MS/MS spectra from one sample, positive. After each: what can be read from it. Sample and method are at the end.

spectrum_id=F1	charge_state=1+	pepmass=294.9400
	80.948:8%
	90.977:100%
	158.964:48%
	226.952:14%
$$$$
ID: Reads as inorganic or metal-containing ion. RT 8.9 min.

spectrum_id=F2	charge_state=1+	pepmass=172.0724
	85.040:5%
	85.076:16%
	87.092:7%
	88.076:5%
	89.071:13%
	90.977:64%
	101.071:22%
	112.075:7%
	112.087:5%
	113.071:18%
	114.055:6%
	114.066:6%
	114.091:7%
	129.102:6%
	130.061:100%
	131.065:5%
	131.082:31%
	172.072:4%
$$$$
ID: Ion C6H10N3O3+, likely [M+H]+ of C6H9N3O3; structure open. This scan alone may not settle the call. RT 9.8 min.

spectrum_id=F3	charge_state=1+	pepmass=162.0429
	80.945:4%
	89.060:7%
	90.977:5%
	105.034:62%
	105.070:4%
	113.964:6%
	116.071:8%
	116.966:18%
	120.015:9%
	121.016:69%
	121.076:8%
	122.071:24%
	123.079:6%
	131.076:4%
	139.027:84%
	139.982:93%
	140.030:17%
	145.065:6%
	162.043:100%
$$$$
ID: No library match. No confident formula. RT 8.7 min.

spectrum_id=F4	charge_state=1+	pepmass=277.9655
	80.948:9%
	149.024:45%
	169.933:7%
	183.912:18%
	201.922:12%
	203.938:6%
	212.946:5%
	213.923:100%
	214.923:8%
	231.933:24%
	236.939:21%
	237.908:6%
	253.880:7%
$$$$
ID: Reads as inorganic or metal-containing ion. RT 7.5 min.

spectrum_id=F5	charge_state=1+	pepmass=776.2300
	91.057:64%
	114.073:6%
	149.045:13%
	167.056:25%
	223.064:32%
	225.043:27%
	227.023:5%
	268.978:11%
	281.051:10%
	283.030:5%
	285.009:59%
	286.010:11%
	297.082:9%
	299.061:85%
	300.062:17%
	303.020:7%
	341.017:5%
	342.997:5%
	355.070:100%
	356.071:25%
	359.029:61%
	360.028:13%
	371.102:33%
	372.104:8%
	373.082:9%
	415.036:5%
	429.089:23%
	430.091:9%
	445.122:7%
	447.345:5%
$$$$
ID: Reads as siloxane background ion. RT 9.7 min.

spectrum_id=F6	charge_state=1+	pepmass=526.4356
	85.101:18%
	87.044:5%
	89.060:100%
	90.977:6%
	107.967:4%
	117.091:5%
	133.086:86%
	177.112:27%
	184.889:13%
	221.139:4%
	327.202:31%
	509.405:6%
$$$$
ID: Ion C27H60NO8+, likely [M+NH4]+ of C27H56O8; structure open. This scan alone may not settle the call. RT 9.2 min.
Chance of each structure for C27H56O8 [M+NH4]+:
CCCCCCCCCCCCCOCCOCCOCCOCCOCCOCCOCCO: 0.14
CCCCCCCCCCCC(C)OCCOCCOCCOCCOCCOCCOCCO (in silico): 0.07
not listed: 0.79

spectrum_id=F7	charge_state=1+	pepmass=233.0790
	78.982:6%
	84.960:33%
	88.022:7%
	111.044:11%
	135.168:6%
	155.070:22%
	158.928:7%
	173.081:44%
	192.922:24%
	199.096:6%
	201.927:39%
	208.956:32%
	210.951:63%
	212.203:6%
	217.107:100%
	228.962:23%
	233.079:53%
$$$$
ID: Tentative composition C11H14NaO4+. Another ion of the same compound would help confirm this. Much of the strong signal is not assigned to this ion. RT 7.3 min.

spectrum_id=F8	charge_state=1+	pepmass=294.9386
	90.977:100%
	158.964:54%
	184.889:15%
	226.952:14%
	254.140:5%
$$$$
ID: Reads as inorganic or metal-containing ion. RT 9.2 min.

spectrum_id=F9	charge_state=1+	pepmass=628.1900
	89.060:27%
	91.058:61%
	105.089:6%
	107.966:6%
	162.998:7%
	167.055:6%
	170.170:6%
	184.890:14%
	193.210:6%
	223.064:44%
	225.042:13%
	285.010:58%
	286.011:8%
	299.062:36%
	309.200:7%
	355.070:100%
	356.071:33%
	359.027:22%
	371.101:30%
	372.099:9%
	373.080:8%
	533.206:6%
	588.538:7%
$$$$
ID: Reads as siloxane background ion. RT 9.8 min.

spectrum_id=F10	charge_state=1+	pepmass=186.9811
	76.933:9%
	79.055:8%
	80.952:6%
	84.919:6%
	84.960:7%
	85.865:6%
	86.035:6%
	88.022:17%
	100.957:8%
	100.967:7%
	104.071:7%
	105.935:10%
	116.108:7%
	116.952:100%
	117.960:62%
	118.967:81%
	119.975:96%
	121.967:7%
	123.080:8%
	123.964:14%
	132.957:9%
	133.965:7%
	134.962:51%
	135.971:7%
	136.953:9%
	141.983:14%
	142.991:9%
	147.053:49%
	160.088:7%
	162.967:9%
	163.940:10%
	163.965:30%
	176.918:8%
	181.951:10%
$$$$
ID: Reads as inorganic or metal-containing ion. RT 9.0 min.

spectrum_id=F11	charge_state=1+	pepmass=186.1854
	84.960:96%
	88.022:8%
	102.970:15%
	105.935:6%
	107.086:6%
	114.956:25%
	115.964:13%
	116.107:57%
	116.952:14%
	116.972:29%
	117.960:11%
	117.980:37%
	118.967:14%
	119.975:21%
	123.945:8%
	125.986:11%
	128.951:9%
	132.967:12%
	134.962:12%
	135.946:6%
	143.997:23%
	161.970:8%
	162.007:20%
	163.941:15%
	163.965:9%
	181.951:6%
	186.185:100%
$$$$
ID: Ion C11H24NO+, likely [M+H]+ of C11H23NO; structure open. Much of the strong signal is not assigned to this ion. RT 8.5 min.

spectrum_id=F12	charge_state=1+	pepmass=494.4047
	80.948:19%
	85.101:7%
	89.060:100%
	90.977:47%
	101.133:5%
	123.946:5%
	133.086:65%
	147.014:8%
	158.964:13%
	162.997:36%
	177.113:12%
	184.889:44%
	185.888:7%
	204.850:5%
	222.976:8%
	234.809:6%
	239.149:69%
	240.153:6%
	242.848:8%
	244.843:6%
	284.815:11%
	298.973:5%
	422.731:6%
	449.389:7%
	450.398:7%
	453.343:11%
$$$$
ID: Peaks explained: 239.149 C10H23O6+, 101.133 C7H17+, 85.101 C6H13+. Tentative composition C26H56NO7+. RT 9.8 min.

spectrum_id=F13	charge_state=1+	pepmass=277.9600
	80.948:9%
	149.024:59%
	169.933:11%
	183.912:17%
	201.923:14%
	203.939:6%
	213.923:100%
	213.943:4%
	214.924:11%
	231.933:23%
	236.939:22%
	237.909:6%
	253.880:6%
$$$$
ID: Reads as inorganic or metal-containing ion. RT 7.6 min.

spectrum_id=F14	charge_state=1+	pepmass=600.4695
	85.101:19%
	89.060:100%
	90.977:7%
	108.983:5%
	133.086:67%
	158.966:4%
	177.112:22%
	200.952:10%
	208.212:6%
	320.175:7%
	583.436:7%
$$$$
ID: [M+NH4]+ of C30H62O10; probably Polidocanol, CCCCCCCCCCCCOCCOCCOCCOCCOCCOCCOCCOCCOCCO or a near isomer. Likely class: Organooxygen compounds. RT 9.1 min.
Chance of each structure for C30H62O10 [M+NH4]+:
Polidocanol, CCCCCCCCCCCCOCCOCCOCCOCCOCCOCCOCCOCCOCCO: 0.41
not listed: 0.59

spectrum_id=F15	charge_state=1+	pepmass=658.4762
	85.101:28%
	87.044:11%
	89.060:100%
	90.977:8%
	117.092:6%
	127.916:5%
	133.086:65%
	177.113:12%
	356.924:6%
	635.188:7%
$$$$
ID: Ion C32H68NO12+, likely [M+NH4]+ of C32H64O12; structure open. This scan alone may not settle the call. RT 9.2 min.
Chance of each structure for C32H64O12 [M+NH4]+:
CCCCCCCCCCCC(=O)OCCOCCOCCOCCOCCOCCOCCOCCOCCOCCO: 0.05
CCCCCCCCCCOCCOCCOCCOCCOCCOCCOCCOCCOCCOCCOC(C)=O: 0.04
CCCCCCCCCCCCOCCOCCOCCOCCOCCOCCOCCOCCOCCOCC(=O)O: 0.03
CCCCCCCCCCCOCCOCCOCCOCCOCCOCCOCCOCCOCCOCCC(=O)O (in silico): 0.03
not listed: 0.85

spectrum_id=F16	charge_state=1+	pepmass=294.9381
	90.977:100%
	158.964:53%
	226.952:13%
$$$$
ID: Reads as inorganic or metal-containing ion. RT 9.8 min.

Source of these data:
MS platform: Q Exactive
Run type: blank
Study: ONR RatStudy
